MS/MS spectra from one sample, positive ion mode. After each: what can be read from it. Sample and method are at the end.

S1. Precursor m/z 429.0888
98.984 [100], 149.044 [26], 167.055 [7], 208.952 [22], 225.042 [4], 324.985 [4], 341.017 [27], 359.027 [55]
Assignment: Reads as siloxane background ion. Estimated probability 0.95. Elutes at 1.0 min.

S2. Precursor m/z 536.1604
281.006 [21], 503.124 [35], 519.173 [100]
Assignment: Reads as siloxane background ion. A better scan would help confirm this. Estimated probability 0.93. Elutes at 0.1 min.

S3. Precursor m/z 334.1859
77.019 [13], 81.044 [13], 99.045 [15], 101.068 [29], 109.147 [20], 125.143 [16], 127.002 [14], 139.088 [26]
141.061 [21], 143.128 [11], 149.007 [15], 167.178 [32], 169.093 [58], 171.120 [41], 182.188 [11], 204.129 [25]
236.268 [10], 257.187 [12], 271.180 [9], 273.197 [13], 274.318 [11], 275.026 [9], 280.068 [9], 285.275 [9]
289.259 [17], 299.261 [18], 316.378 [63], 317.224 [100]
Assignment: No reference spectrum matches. No confident formula. Fragments with one fitting formula: 167.178 C12H23+, 143.128 C6H15N4+, 127.002 C5H3O4+, 81.044 C4H5N2+. Elutes at 0.5 min.

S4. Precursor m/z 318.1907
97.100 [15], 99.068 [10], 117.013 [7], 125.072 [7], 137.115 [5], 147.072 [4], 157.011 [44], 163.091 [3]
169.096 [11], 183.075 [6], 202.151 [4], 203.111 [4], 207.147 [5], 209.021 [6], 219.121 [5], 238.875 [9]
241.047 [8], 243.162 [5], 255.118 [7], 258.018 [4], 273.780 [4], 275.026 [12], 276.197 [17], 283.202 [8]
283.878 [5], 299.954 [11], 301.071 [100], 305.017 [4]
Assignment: The ion is C15H28NO6+. A better scan would help confirm this. Much of the strong signal is not assigned to this ion. Elutes at 0.6 min.

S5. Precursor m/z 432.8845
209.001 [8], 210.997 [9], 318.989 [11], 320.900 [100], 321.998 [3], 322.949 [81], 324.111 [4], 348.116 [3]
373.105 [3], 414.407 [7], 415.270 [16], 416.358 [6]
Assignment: Reads as inorganic or metal-containing ion. A better scan would help confirm this. Estimated probability 0.78. Elutes at 0.4 min.

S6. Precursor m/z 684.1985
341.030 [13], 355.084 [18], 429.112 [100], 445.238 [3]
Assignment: Reads as siloxane background ion. A better scan would help confirm this. Estimated probability 0.93. Elutes at 0.2 min.

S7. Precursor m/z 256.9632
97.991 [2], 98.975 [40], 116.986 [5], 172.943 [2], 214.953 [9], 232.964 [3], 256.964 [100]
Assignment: Reads as inorganic or metal-containing ion. Estimated probability 0.80. Elutes at 0.2 min.

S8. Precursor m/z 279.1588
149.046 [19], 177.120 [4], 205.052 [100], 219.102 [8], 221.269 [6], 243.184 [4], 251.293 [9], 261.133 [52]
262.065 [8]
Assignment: The ion is C16H23O4+. A better scan would help confirm this. Much of the strong signal is not assigned to this ion. Elutes at 0.4 min.

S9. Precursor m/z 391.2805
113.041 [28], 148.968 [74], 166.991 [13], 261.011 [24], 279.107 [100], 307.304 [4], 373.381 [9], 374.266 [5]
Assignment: Best ion formula, uncertain: C24H39O4+. A better scan would help confirm this. Much of the strong signal is not assigned to this ion. Elutes at 0.1 min.

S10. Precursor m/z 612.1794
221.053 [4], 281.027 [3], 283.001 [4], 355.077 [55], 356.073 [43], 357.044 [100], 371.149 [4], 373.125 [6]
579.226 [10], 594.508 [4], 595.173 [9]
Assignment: Reads as siloxane background ion. A better scan would help confirm this. Estimated probability 0.93. Elutes at 0.2 min.

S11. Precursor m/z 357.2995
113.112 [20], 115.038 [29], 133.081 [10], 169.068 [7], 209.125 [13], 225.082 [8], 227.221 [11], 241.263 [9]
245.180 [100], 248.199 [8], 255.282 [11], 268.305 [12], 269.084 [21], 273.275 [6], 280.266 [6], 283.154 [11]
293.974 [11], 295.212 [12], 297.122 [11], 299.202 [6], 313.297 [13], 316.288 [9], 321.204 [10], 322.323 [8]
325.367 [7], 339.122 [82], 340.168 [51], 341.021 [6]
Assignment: Best ion formula, uncertain: C21H41O4+. Much of the strong signal is not assigned to this ion. Elutes at 0.8 min.

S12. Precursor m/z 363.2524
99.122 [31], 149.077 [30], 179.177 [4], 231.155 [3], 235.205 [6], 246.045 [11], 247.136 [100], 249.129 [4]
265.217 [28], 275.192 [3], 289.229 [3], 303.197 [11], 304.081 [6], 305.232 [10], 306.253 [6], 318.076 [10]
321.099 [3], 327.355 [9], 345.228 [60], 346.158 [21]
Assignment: Best ion formula, uncertain: C22H35O4+. Much of the strong signal is not assigned to this ion. Elutes at 0.4 min.

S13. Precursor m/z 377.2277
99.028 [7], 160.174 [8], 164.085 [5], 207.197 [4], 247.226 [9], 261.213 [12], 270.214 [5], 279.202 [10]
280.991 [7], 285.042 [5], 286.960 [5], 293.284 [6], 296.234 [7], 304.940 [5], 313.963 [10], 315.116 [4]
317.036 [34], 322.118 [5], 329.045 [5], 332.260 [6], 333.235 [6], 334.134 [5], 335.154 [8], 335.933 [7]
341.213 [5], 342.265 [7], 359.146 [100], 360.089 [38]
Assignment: Best ion formula, uncertain: C20H34NaO5+. A better scan would help confirm this. Much of the strong signal is not assigned to this ion. Elutes at 0.5 min.

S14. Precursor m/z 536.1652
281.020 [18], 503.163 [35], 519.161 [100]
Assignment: Reads as siloxane background ion. A better scan would help confirm this. Estimated probability 0.93. Elutes at 1.1 min.

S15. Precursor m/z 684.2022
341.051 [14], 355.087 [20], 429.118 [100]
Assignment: Reads as siloxane background ion. A better scan would help confirm this. Estimated probability 0.93. Elutes at 1.3 min.

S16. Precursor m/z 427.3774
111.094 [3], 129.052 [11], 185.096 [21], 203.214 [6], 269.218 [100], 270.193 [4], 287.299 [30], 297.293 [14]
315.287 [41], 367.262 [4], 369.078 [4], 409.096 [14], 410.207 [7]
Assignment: Best ion formula, uncertain: C26H51O4+. A better scan would help confirm this. Much of the strong signal is not assigned to this ion. Elutes at 0.4 min.

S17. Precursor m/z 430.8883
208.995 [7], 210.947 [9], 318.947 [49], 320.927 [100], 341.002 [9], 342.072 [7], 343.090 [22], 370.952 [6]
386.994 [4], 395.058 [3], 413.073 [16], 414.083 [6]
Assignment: Reads as inorganic or metal-containing ion. A better scan would help confirm this. Estimated probability 0.77. Elutes at 1.2 min.

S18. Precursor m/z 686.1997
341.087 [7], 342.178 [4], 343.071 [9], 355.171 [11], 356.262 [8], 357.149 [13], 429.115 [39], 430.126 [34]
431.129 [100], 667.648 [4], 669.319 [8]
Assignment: Reads as siloxane background ion. A better scan would help confirm this. Estimated probability 0.93. Elutes at 0.3 min.

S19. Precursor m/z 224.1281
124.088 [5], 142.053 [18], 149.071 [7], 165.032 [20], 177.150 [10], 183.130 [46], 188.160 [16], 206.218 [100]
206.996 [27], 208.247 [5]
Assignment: Best ion formula, uncertain: C12H18NO3+. A better scan would help confirm this. Much of the strong signal is not assigned to this ion. Elutes at 0.6 min.

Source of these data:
Organism or sample type: Homo sapiens
Mass spectrometer: LTQ Orbitrap Velos
Preparation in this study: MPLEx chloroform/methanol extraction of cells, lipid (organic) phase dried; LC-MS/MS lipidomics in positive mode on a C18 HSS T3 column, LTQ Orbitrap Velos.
Run details: material: primary lung fibroblasts; time: 12 h; treatment: mock infection (control); method: lipidomics LC-MS/MS, HSST3 column, positive mode
Data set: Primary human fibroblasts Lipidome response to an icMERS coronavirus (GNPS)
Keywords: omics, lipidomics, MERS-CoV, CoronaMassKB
